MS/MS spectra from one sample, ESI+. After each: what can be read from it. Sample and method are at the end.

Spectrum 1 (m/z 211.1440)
BIG PEAKS [over 50%]: [211.1437 [C11H19N2O2+ (precursor)]]
MID-SIZE PEAKS [10 to 50%]: [98.0614, 136.1124 [C9H14N+], 164.1059 [C10H14NO+], 182.1180 [C10H16NO2+]]
SMALL PEAKS [up to 10%]: [108.0460, 114.1001, 121.1006 [C9H13+], 126.0539 [C6H8NO2+], 138.1325, 154.0744 [C7H10N2O2+•], 165.1167, 183.1186, 183.1494 [C10H19N2O+]]
ID: Likely formula C11H18N2O2 ([M+H]+, ion C11H19N2O2+). Elutes at 187 s.
Ranked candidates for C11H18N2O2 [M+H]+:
Cyclo(proline-leucine), CC(C)CC1NC(=O)C2CCCN2C1=O 10%
O=C1OC2(CCNCC2)C2CCNCC12 3%
CN1OC2(CC1=O)CC1CCC(C2)N1C 3%
something else 84%

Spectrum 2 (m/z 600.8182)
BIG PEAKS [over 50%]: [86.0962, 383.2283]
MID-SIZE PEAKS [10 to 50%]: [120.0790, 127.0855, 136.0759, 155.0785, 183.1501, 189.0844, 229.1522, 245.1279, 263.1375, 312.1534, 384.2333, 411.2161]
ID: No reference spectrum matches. Formula: undetermined. Fragments with one fitting formula: 136.0759 C8H10NO+, 86.0962 C5H12N+. Elutes at 182 s.

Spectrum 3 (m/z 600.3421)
BIG PEAKS [over 50%]: [328.2232 [C16H30N3O4+]]
MID-SIZE PEAKS [10 to 50%]: [86.0958 [C5H12N+], 169.1338 [C9H17N2O+], 197.1290 [C10H17N2O2+], 329.2242, 370.1819, 469.2476]
SMALL PEAKS [up to 10%]: [84.0446, 120.0814, 170.1350, 231.1696 [C11H23N2O3+], 273.1261, 371.1826, 582.3358]
ID: Ion formula probably C28H50N5O7S+. Elutes at 185 s.

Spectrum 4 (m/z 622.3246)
BIG PEAKS [over 50%]: [622.3229 [C28H49N5NaO7S+ (precursor)]]
MID-SIZE PEAKS [10 to 50%]: [86.0965 [C5H12N+], 410.1699, 463.2346, 509.2400]
SMALL PEAKS [up to 10%]: [120.0761 [C3H10N3O2+], 143.1182 [C7H15N2O+], 313.1165, 392.1629, 411.1792, 491.2247 [C22H36N4NaO5S+], 508.2615, 510.2399, 511.2366]
ID: Ion formula probably C28H49N5NaO7S+. This ion alone may not settle the call. Elutes at 185 s.

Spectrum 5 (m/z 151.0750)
BIG PEAKS [over 50%]: [107.0851 [C8H11+]]
MID-SIZE PEAKS [10 to 50%]: [91.0531 [C7H7+], 151.0759 [C9H11O2+ (precursor)]]
SMALL PEAKS [up to 10%]: [92.0571, 108.0773, 108.0898, 109.0850, 116.0520, 119.0572, 124.0892, 131.0006, 133.0699, 146.0309, 147.0575]
ID: Likely formula C9H10O2 ([M+H]+, ion C9H11O2+). A better scan would help confirm this. Elutes at 185 s.
Ranked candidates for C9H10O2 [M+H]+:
3,4-Dimethylbenzoic acid, Cc1ccc(C(=O)O)cc1C 9%
3,5-dimethylbenzoic acid, Cc1cc(C)cc(C(=O)O)c1 5%
something else 86%

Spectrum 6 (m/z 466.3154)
BIG PEAKS [over 50%]: [412.2868, 430.2935 [C26H40NO4+]]
MID-SIZE PEAKS [10 to 50%]: [84.0818 [C5H10N+], 86.0954 [C5H12N+], 147.1149, 159.1152 [C12H15+], 250.1455, 319.2421 [C24H31+], 337.2528 [C24H33O+], 338.2566, 355.2596 [C24H35O2+], 413.2882, 431.2968, 448.2974]
ID: Tentatively glycohyocholic acid, CC(CCC(=O)NCC(=O)O)C1CCC2C3C(O)C(O)C4CC(O)CCC4(C)C3CCC12C or a related isomer (C26H43NO6, [M+H]+). Elutes at 187 s.

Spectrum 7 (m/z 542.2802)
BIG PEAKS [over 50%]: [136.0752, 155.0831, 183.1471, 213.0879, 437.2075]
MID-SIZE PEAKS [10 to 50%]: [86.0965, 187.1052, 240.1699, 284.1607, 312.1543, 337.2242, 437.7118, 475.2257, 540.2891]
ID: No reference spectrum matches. Formula: undetermined. Fragments with one fitting formula: 86.0965 C5H12N+. Elutes at 188 s.

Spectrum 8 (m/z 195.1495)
BIG PEAKS [over 50%]: [195.1478 [C11H19N2O+ (precursor)]]
MID-SIZE PEAKS [10 to 50%]: [135.0439, 151.0870 [C8H11N2O+], 154.0744, 166.1106 [C9H14N2O+•]]
SMALL PEAKS [up to 10%]: [128.0010, 133.0636, 135.0917 [C8H11N2+], 139.0876, 149.1153, 151.1226 [C9H15N2+], 167.1152, 169.1189, 169.1376]
ID: Ion formula probably C11H19N2O+. Elutes at 185 s.

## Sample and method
Source given for the study: Homo sapiens
MS platform: maXis
Strain: Propionibacterium acnes HL025PA2
Setting: anaerobic
Extract: SPE, 100% methanol elution
Material: culture supernatant
Method: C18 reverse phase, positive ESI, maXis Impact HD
Medium: reinforced clostridial medium
Project: HMP cultures full set
